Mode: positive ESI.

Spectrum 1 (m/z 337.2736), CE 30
Dominant: 319.2635 [C21H35O2+]	308.2864	123.1165 [C9H15+]	121.1011 [C9H13+]	111.0800 [C7H11O+]	109.1011 [C8H13+]	64.9577
-> Best ion formula, uncertain: C21H37O3+. The spectrum may be mixed. Eluted at 1.8 min.
Candidates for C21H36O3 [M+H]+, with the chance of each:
  11-(3,4-dimethyl-5-butylfuran-2-yl)-undecanoic acid, CCCCc1oc(CCCCCCCCCCC(=O)O)c(C)c1C 0.15
  COC(=O)CC(C)(O)CCC=C(C)CCC=C(C)CCC=C(C)C 0.04
  not listed 0.81

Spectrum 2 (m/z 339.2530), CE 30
Dominant: 321.2796	179.1427 [C12H19O+]	169.1230	167.1427 [C11H19O+]	135.1165 [C10H15+]	123.0807 [C8H11O+]	95.0034	83.0850 [C6H11+]	69.0699 [C5H9+]	66.8955
-> Best ion formula, uncertain: C20H35O4+. The spectrum may be mixed. Eluted at 1.8 min.

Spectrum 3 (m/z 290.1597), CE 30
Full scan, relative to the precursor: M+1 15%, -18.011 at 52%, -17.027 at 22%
Dominant: 169.0862 [C9H13O3+]
Major: 227.1282 [C12H19O4+]	185.1167 [C10H17O3+]	139.1114 [C9H15O+]	127.0753 [C7H11O2+]	120.9492	101.0599 [C5H9O2+]	54.9297
-> C13H24NO6+; most likely C13H20O6 as [M+NH4]+. No structure assigned. Eluted at 1.8 min.

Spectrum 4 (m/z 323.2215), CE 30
Dominant: 305.2473	235.1696 [C15H23O2+]	179.1436 [C12H19O+]	127.1116 [C8H15O+]
Major: 197.1538 [C12H21O2+]	181.1228 [C11H17O2+]	165.1264 [C11H17O+]	161.1334	151.1479 [C11H19+]	139.1116 [C9H15O+]	137.1326 [C10H17+]	123.1168 [C9H15+]	123.0808 [C8H11O+]	121.1012 [C9H13+]	111.0805 [C7H11O+]	109.1013 [C8H13+]	83.0491 [C5H7O+]
-> Best ion formula, uncertain: C19H31O4+. This scan alone may not settle the call. The spectrum may be mixed. Eluted at 1.8 min.

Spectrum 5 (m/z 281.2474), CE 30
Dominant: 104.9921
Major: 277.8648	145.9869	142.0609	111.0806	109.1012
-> Best ion formula, uncertain: C18H33O2+. This scan alone may not settle the call. Much of the strong signal is not assigned to this ion. The spectrum may be mixed. Eluted at 1.8 min.

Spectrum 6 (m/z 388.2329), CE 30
Dominant: 184.1694 [C11H22NO+]
Minor: 231.0954	207.9223	185.1739	154.0251	153.0910 [C9H13O2+]	146.9409	139.9027	132.0443 [C8H6NO+]	100.9317	97.0646 [C6H9O+]	88.1120 [C5H14N+]	84.0803 [C5H10N+]
-> Best ion formula, uncertain: C19H34NO7+. Another ion of the same compound would help confirm this. The spectrum may be mixed. Eluted at 1.8 min.

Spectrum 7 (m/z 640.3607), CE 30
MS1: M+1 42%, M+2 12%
Dominant: 184.0732 [C5H15NO4P+]
Minor: 185.0768	86.0964 [C5H12N+]
-> Best ion formula, uncertain: C33H55NO9P+. Eluted at 1.8 min.

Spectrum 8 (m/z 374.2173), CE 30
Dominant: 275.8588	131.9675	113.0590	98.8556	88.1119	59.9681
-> Best ion formula, uncertain: C18H32NO7+. This scan alone may not settle the call. The spectrum may be mixed. Eluted at 1.8 min.

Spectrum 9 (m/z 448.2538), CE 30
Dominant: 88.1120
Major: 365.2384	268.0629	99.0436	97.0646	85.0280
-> Small ions: 99.0436 C5H7O2+, 97.0646 C6H9O+, 88.1120 C5H14N+, 85.0280 C4H5O2+. The spectrum may be mixed. Eluted at 1.8 min.

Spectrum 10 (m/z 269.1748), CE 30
Dominant: 224.7900	149.1328 [C11H17+]	137.1325 [C10H17+]	127.1124 [C8H15O+]	95.0859 [C7H11+]	84.8801	69.0701 [C5H9+]
-> C15H25O4+; most likely C15H24O4 as [M+H]+. No structure assigned. This scan alone may not settle the call. The spectrum may be mixed. Eluted at 1.8 min.

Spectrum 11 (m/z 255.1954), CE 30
Dominant: 237.1854 [C15H25O2+]	219.1026	123.1167 [C9H15+]	123.0813	121.1005 [C9H13+]	111.0800 [C7H11O+]	111.0436 [C6H7O2+]	109.1009 [C8H13+]	97.0648 [C6H9O+]
-> C15H27O3+; most likely C15H26O3 as [M+H]+. No structure assigned. The spectrum may be mixed. Eluted at 1.8 min.

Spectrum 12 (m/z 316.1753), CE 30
Dominant: 102.0912 [C5H12NO+]
Major: 216.1235 [C10H18NO4+]	123.1165 [C9H15+]	111.0441 [C6H7O2+]	109.0645 [C7H9O+]
-> Best ion formula, uncertain: C15H26NO6+. The spectrum may be mixed. Eluted at 1.8 min.

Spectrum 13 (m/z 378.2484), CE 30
Dominant: 99.0439 [C5H7O2+]	97.0649 [C6H9O+]
Major: 219.7824	123.0804 [C8H11O+]	111.0806 [C7H11O+]	73.0652 [C4H9O+]	71.0493 [C4H7O+]	57.0333 [C3H5O+]	55.0543 [C4H7+]
-> C18H36NO7+; most likely C18H32O7 as [M+NH4]+. No structure assigned. The spectrum may be mixed. Eluted at 1.8 min.

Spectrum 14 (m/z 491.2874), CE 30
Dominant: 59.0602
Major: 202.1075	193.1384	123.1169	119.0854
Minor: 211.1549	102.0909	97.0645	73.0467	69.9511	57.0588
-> Small ions: 123.1169 C9H15+, 119.0854 C9H11+, 102.0909 C5H12NO+, 97.0645 C6H9O+, 59.0602 C2H7N2+. The spectrum may be mixed. Eluted at 1.8 min.

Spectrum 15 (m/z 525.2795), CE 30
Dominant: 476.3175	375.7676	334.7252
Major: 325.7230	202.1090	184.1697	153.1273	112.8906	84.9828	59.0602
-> Small ions: 153.1273 C10H17O+, 59.0602 C2H7N2+. The spectrum may be mixed. Eluted at 1.8 min.

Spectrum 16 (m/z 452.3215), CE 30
Dominant: 119.0855 [C9H11+]
Major: 421.8946	269.2175	135.0808 [C9H11O+]	101.0594 [C5H9O2+]
Minor: 228.2225	156.0576 [C11H8O+•]
-> Tentatively Bis[2-(2-butoxyethoxy)ethyl] hexandioate, CCCCOCCOCCOC(=O)CCCCC(=O)OCCOCCOCCCC (C22H42O8, [M+NH4]+). This scan alone may not settle the call. The spectrum may be mixed. Eluted at 1.8 min.
Candidates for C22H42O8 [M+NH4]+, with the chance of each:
  Bis[2-(2-butoxyethoxy)ethyl] hexandioate, CCCCOCCOCCOC(=O)CCCCC(=O)OCCOCCOCCCC 0.57
  bis[2-(2-butoxyethoxy)ethyl] 2-methylpentanedioate, CCCCOCCOCCOC(=O)CCC(C)C(=O)OCCOCCOCCCC 0.04
  bis[2-[2-(2-methylpropoxy)ethoxy]ethyl] hexanedioate, CC(C)COCCOCCOC(=O)CCCCC(=O)OCCOCCOCC(C)C 0.04
  bis[2-(2-butoxyethoxy)ethyl] 2-propylpropanedioate, CCCCOCCOCCOC(=O)C(CCC)C(=O)OCCOCCOCCCC 0.03
  bis[2-(2-butoxyethoxy)ethyl] 3-methylpentanedioate, CCCCOCCOCCOC(=O)CC(C)CC(=O)OCCOCCOCCCC 0.03
  not listed 0.29

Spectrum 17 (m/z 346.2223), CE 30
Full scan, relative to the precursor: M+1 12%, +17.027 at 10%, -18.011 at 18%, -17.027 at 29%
Dominant: 157.8875	113.0593 [C6H9O2+]	99.0438 [C5H7O2+]	88.1121 [C5H14N+]	71.9984
-> Composition C17H32NO6+; not identified further. This scan alone may not settle the call. Eluted at 1.8 min.

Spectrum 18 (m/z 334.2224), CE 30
Dominant: 120.0579	101.0596 [C5H9O2+]	97.0646 [C6H9O+]
Major: 242.1436	155.1239	147.1887	131.0708 [C6H11O3+]	123.1167 [C9H15+]	113.0595 [C6H9O2+]	109.0648 [C7H9O+]	97.0728	69.0694 [C5H9+]
-> Best ion formula, uncertain: C16H32NO6+. The spectrum may be mixed. Eluted at 1.8 min.

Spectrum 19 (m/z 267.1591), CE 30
Dominant: 195.1741 [C13H23O+]	177.1639 [C13H21+]	98.9839
Major: 231.2108	137.1327 [C10H17+]	137.0948	135.1166 [C10H15+]	127.1115 [C8H15O+]	123.1168 [C9H15+]	121.1011 [C9H13+]	109.1011 [C8H13+]	69.0698 [C5H9+]	57.0698 [C4H9+]
Minor: 235.7955	198.8092	181.1610	97.1014 [C7H13+]	95.0852 [C7H11+]
-> Composition C15H23O4+; not identified further. The spectrum may be mixed. Eluted at 1.8 min.

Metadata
Instrument: Thermo Orbitrap ID-X Tribrid
Method: positive mode lipidomics, C18
Run type: pooled QC
This injection: chromatography: Reversed phase; Thermo Accucore Vanquish C18+ UHPLC (100 x 2.1mm, 1.5um); material: Worms
Project: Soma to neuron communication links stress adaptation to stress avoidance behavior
